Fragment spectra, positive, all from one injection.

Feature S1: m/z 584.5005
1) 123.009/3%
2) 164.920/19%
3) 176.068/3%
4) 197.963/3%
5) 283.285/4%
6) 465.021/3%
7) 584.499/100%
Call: The ion is C36H67NNaO3+. This ion alone may not settle the call. tR 11.1 min.

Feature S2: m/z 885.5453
1) 283.017/100% <C6H13NaO9P+>
2) 284.022/8%
3) 341.302/10% <C21H41O3+>
4) 342.312/8%
5) 505.232/7%
6) 603.544/9%
7) 625.519/6%
8) 627.541/31% <C36H77NaO4P+>
9) 628.526/8%
10) 885.549/15% <C45H83NaO13P+ (precursor)>
Call: Likely the lipid PI 36:2 (C45H83O13P, [M+Na]+). tR 13.2 min.

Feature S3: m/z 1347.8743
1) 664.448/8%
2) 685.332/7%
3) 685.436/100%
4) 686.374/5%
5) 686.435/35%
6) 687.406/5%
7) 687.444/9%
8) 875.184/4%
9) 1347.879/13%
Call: Tentative composition C84H126NaO8P2+. This ion alone may not settle the call. Much of the strong signal is not assigned to this ion. tR 11.8 min.

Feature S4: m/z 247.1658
1) 83.061/6%
2) 107.060/16% <C6H7N2+>
3) 124.087/100% <C6H10N3+>
4) 125.092/5%
5) 134.083/4%
6) 148.086/19% <C8H10N3+>
7) 165.110/12%
Call: Tentative composition C12H19N6+. tR 13.3 min.

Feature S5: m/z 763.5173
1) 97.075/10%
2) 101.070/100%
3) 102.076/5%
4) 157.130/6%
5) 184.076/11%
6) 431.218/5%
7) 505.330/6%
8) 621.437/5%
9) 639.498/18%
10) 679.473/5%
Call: Fragments with one fitting formula: 101.070 C4H9N2O+, 97.075 C5H9N2+. No confident formula. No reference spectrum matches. tR 11.8 min.

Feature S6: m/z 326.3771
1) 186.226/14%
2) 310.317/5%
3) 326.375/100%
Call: The ion is C22H48N+. A better scan would help confirm this. tR 11.3 min.

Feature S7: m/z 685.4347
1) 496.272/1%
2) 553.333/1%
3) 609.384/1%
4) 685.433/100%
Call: Tentative composition C42H63NaO4P+. This ion alone may not settle the call. tR 11.8 min.

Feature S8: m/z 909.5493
1) 216.931/6%
2) 265.007/6% <C6H11NaO8P+>
3) 283.019/100%
4) 284.018/6%
5) 627.538/7%
6) 628.540/6%
7) 649.528/17%
8) 650.514/7%
9) 907.538/9%
10) 909.553/10% <C47H83NaO13P+ (precursor)>
Call: Ion C47H83NaO13P+, likely [M+Na]+ of C47H83O13P; structure open. Likely class: Glycerophospholipids. tR 13.2 min.

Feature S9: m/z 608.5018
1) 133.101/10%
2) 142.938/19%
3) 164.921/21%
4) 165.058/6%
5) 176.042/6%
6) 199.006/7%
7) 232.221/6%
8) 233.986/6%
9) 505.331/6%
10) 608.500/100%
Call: The ion is C38H67NNaO3+. This ion alone may not settle the call. tR 10.8 min.

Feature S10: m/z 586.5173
1) 123.120/5%
2) 164.924/10%
3) 252.270/6%
4) 264.269/100% <C18H34N+>
5) 265.212/4%
6) 265.270/14%
7) 282.280/16% <C18H36NO+>
8) 283.280/8%
9) 569.503/5%
Call: Tentatively the lipid Cer 38:5;O2 (C38H67NO3, [M+H]+). A better scan would help confirm this. tR 10.8 min.

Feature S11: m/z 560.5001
1) 90.974/4%
2) 262.258/5%
3) 264.265/15% <C16H35NNa+>
4) 282.279/4% <C18H36NO+>
5) 325.224/4%
6) 560.504/100% <C34H67NNaO3+ (precursor)>
Call: Tentatively the lipid Cer 34:1;O2 (C34H67NO3, [M+Na]+). tR 12.0 min.

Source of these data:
Species: Mus musculus
MS platform: maXis
Sample: treatment: gavage of phenylalanocholic, leucocholic and tyrosocholic acid mix; method: C18 reverse phase, ESI positive, maXis Impact HD; health: healthy; material: jejunum; background: antibiotic treated (ampicillin, vancomycin, neomycin, metronidazole); extract: methanol-water (7:3)
Title: Antibiotic Mice All Tissue
MassIVE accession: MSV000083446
